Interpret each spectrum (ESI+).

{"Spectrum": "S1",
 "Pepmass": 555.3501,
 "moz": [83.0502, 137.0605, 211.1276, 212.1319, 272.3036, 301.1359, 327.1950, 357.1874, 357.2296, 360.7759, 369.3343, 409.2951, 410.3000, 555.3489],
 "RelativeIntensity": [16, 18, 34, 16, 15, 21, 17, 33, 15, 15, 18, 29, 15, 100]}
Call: Ion formula probably C28H52NaO9+. A better scan would help confirm this. RT 483 s.

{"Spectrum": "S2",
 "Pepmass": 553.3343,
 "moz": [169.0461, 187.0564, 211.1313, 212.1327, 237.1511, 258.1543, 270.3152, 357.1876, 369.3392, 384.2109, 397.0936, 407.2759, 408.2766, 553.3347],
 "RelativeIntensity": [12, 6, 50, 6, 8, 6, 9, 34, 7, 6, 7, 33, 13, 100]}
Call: Ion C28H50NaO9+, likely [M+Na]+ of C28H50O9; structure open. Class: Fatty Acyls. A better scan would help confirm this. RT 474 s.
Candidates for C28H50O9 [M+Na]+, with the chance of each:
- 0.11 CCCCCCC=CCC(CC(=O)OC(CCCCCCC)CC(=O)O)OC1OC(C)C(O)C(O)C1O
- 0.10 CCCCCCCC=CC(CC(=O)O)OC(=O)CC(CCCCCCC)OC1OC(C)C(O)C(O)C1O (in silico)
- 0.79 none of these
Peak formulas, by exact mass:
- 169.0461 C6H10NaO4+
- 187.0564 C6H12NaO5+
- 407.2759 C22H40NaO5+
- 553.3347 precursor

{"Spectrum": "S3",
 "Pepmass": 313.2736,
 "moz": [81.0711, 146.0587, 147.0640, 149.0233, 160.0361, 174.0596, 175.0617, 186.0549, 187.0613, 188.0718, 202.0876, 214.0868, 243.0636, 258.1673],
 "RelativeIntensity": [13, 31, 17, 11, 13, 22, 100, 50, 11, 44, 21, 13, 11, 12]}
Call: Ion formula probably C19H37O3+. Much of the strong signal is not assigned to this ion. RT 487 s.

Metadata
Organism or sample type: Pseudomonas aeruginosa
Instrument: maXis
Study design: Pseudomonas aeruginosa strains were grown as cultures with or without bicarbonate, and the agar medium was sampled at positions through its depth and width (3D sectioning) for metabolomics. The design compares several strains (PAO1, PA14, and two cystic fibrosis isolates) with and without bicarbonate, along with medium controls.
Treatment: no bicarbonate (control)
Strain: PACF08
Dataset: Bicarbonate and Pseudomonas 3D
